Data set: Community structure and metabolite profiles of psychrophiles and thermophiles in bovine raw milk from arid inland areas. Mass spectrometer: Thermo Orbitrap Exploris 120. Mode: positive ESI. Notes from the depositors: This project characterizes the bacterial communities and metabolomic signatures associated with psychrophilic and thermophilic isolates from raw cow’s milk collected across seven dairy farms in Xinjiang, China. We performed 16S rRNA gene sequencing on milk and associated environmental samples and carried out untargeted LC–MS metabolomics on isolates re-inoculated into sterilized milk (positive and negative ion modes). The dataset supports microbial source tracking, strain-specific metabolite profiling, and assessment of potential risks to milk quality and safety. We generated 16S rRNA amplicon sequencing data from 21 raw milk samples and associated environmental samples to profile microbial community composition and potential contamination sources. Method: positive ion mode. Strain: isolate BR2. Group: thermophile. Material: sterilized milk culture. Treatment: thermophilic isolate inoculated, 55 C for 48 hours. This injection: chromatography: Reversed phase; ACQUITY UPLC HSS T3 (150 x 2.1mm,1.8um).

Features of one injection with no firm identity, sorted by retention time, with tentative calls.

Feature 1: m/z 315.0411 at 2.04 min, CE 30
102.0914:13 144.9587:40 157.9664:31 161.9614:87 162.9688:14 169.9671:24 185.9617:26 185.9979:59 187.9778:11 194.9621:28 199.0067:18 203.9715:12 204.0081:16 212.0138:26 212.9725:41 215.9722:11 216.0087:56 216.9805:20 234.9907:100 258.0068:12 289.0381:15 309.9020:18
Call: Losses from the precursor: C5H7NO3 to 185.9979. Small ions: 102.0914 C5H12NO+.

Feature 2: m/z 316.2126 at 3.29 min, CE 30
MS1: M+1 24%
53.8262:11 54.1429:10 86.4998:10 89.4135:9 102.0915:100[C5H12NO+] 123.1170:44[C9H15+] 316.2128:24[precursor]
Call: Tentative composition C16H30NO5+.

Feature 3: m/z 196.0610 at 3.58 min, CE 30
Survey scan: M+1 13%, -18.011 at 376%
45.0336:8[C2H5O+] 63.0890:5 92.9668:8 110.9773:5 126.9717:5 131.9508:7 149.9614:5 150.0552:65[C8H8NO2+ (loss of CH2O2)] 178.0505:100[C9H8NO3+ (loss of H2O)] 179.0544:7
Call: Tentatively 2-Hydroxy-7-methoxy-2H-1,4-benzoxazin-3(4H)-one, COc1ccc2c(c1)OC(O)C(=O)N2 (C9H9NO4, [M+H]+).
Candidates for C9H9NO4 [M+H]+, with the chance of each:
- 2-Hydroxy-7-methoxy-2H-1,4-benzoxazin-3(4H)-one, COc1ccc2c(c1)OC(O)C(=O)N2, p=0.54
- something else, p=0.46

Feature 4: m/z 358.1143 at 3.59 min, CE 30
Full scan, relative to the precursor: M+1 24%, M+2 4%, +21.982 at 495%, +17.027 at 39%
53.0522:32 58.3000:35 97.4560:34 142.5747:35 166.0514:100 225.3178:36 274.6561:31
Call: Tentative composition C15H20NO9+. Another ion of the same compound would help confirm this. Much of the strong signal is not assigned to this ion.

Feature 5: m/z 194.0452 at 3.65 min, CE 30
44.0498:10 45.0335:5 58.0653:42 62.0602:13 79.0869:5 81.0702:20 84.0807:7 89.0599:7 90.9726:4 95.0493:14[C6H7O+ (loss of C3HNO3)] 102.0918:47 110.0602:33[C6H8NO+ (loss of C3O3)] 123.1170:18 135.0443:100[C8H7O2+ (loss of CHNO2)] 136.0473:5 142.9793:7 145.0500:23 149.0482:11[C8H7NO2+•] 153.0780:6 166.0502:46[C8H8NO3+ (loss of CO)] 170.9722:5 194.0453:42[precursor]
Call: Tentative composition C9H8NO4+. The spectrum may be mixed.

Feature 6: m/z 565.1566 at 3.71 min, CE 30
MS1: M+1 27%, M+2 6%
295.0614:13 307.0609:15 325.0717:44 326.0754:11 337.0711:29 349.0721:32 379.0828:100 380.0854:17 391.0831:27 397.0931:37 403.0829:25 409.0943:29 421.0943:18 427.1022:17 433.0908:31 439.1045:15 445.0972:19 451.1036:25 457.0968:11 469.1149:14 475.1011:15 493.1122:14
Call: Composition C26H29O14+; not identified further.

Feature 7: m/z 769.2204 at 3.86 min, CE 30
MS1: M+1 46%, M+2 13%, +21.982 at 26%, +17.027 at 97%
81.0336:28[C5H5O+] 85.0293:19[C4H5O2+] 109.0285:100[C6H5O2+] 127.0402:32[C6H7O3+] 211.0774:22 321.0773:25[C19H13O5+] 339.0869:31[C19H15O6+]
Call: Tentative composition C34H41O20+. Another ion of the same compound would help confirm this.

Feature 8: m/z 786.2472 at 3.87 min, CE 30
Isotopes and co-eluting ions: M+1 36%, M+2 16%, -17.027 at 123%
109.0287:100[C6H5O2+] 127.0391:15[C6H7O3+] 217.0189:13[C4H9O10+] 245.0462:42 339.0888:42
Call: Tentative composition C34H44NO20+.

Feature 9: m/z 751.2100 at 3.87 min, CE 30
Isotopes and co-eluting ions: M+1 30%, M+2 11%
81.0338:23[C5H5O+] 85.0291:12[C4H5O2+] 109.0287:100[C6H5O2+] 127.0394:25[C6H7O3+] 187.0605:14[C8H11O5+] 193.1520:8 257.0820:8[C15H13O4+] 295.0987:12 339.0866:17[C19H15O6+] 346.1823:9
Call: Tentative composition C34H39O19+.

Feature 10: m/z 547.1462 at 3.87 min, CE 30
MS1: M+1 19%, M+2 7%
81.0338:9[C5H5O+] 102.0912:9 109.0288:100[C6H5O2+] 140.9318:8 200.9760:8 414.3390:10
Call: Tentative composition C26H27O13+. Another ion of the same compound would help confirm this.

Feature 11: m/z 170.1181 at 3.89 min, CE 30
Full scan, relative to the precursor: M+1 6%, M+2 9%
46.0654:76[C2H8N+] 55.0545:17[C4H7+] 72.0446:48[C3H6NO+ (loss of C6H10O)] 81.0697:15[C6H9+ (loss of C3H7NO2)] 83.0855:37[C6H11+ (loss of C3H5NO2)] 89.0713:100 93.0700:20[C7H9+ (loss of C2H7NO2)] 97.1014:46[C7H13+ (loss of C2H3NO2)] 107.0858:26[C8H11+ (loss of CH5NO2)] 114.9721:45 125.0963:38[C8H13O+ (loss of CH3NO)] 128.9513:29 146.9623:23
Call: Composition C9H16NO2+; not identified further.

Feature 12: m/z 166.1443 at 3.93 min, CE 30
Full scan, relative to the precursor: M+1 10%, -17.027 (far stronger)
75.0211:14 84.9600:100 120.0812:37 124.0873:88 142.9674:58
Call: Composition C7H20NO3+; not identified further. Another ion of the same compound would help confirm this. Much of the strong signal is not assigned to this ion.

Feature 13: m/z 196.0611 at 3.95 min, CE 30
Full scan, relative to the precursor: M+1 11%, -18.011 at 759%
45.0338:17[C2H5O+] 67.0293:25 113.9415:18 126.9724:16 131.9519:17 136.0489:12 150.0552:67[C8H8NO2+ (loss of CH2O2)] 153.0778:78 166.0513:30[C8H8NO3+ (loss of CH2O)] 178.0509:100[C9H8NO3+ (loss of H2O)]
Call: Tentative composition C9H10NO4+.
Candidates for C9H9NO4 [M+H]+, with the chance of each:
- 3-(p-nitrophenyl)propanoic acid, O=C(O)CCc1ccc([N+](=O)[O-])cc1, p=0.11
- something else, p=0.89

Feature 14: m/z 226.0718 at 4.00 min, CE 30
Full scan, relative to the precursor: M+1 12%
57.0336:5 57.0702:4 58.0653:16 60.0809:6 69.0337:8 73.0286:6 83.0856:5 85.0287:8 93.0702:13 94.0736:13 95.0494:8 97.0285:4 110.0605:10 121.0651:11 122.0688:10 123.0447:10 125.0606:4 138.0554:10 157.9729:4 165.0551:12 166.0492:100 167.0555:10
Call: Tentative composition C10H12NO5+. The call may need more than this one scan.

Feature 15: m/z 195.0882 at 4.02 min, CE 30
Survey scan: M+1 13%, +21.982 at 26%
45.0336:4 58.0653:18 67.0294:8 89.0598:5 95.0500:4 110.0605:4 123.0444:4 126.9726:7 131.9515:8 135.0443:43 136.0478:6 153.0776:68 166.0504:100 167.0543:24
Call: Composition C8H11N4O2+; not identified further.

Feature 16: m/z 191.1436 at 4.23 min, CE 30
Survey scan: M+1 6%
69.0341:15[C4H5O+] 76.0172:14 133.1014:100[C10H13+ (loss of C3H6O)] 139.9830:28 149.1313:18 167.9777:35 171.0141:16 191.1437:20[precursor]
Call: Likely formula C13H18O ([M+H]+, ion C13H19O+).
Candidates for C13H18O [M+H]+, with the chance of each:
- 3-(4-Isopropylphenyl)isobutyraldehyde, CC(C=O)Cc1ccc(C(C)C)cc1, p=0.34
- something else, p=0.66

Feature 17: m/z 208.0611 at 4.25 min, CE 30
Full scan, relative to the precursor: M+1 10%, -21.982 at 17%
81.9855:14 96.8820:15 149.0602:40[C9H9O2+ (loss of CHNO2)] 165.0438:19 165.1138:19 180.0662:100[C9H10NO3+ (loss of CO)] 208.0610:29[precursor]
Call: Tentative composition C10H10NO4+.
Candidates, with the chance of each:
- 8-methoxy-3-oxo-4H-1,4-benzoxazine-6-carbaldehyde, COc1cc(C=O)cc2c1OCC(=O)N2 as [M+H]+, p=0.11
- 6-methyl-8H-[1,3]dioxolo[4,5-g][1,4]benzoxazin-7-one, CC1Oc2cc3c(cc2NC1=O)OCO3 as [M+H]+, p=0.04
- HDMBOA, COc1ccc2c(c1)OC(O)C(=O)N2OC as [M+H-H2O]+, p=0.03
- something else, p=0.82

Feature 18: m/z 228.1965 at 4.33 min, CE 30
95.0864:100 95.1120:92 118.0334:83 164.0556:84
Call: Composition C13H26NO2+; not identified further. The spectrum may be mixed.

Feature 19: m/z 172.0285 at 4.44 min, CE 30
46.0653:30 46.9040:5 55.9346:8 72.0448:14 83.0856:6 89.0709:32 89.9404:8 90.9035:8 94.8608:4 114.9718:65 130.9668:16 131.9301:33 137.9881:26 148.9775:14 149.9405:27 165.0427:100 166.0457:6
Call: Small ions: 46.0653 C2H8N+. The spectrum may be mixed.

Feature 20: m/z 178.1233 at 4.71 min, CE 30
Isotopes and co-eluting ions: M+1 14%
88.0220:11 88.8677:9 105.0707:17[C8H9+ (loss of C3H7NO)] 107.0861:9[C8H11+ (loss of C3H5NO)] 109.9696:9 133.0654:48[C9H9O+ (loss of C2H7N)] 135.0807:20[C9H11O+ (loss of C2H5N)] 151.0609:10 151.0758:9 155.9759:14 178.1230:100[precursor]
Call: Composition C11H16NO+; not identified further. This scan alone may not settle the call.

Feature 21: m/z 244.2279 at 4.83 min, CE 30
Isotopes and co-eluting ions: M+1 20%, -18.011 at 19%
58.0654:11[C3H8N+] 93.8724:8 121.8998:9 226.2169:100[C14H28NO+ (loss of H2O)] 227.2208:15 244.2277:28[precursor]
Call: Likely formula C14H29NO2 ([M+H]+, ion C14H30NO2+).
Candidates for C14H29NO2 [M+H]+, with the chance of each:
- N-(10-hydroxy-10-methylundecyl)acetamide, CC(=O)NCCCCCCCCCC(C)(C)O, p=0.29
- 3-dehydrotetradecasphinganine, CCCCCCCCCCCC(=O)C(N)CO, p=0.06
- N-[(11R)-11-hydroxydodecyl]acetamide, CC(=O)NCCCCCCCCCCC(C)O, p=0.04
- something else, p=0.61

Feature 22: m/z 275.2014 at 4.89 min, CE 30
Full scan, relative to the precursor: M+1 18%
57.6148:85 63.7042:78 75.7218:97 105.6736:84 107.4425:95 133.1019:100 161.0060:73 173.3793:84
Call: Composition C18H27O2+; not identified further. This scan alone may not settle the call. Much of the strong signal is not assigned to this ion.
